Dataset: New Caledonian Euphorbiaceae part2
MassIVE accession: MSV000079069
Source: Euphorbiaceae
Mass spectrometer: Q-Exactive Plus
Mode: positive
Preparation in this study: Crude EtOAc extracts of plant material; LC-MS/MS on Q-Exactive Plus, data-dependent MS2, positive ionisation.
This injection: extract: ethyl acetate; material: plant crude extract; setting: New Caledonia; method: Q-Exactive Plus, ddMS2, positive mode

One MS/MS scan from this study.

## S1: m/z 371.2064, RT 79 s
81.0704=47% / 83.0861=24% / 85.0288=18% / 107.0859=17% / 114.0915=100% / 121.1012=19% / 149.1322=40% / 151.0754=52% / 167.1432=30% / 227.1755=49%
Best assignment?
By mass alone: 167.1432 C11H19O+, 149.1322 C11H17+, 114.0915 C6H12NO+, 107.0859 C8H11+, 85.0288 C4H5O2+, 83.0861 C6H11+, 81.0704 C6H9+.
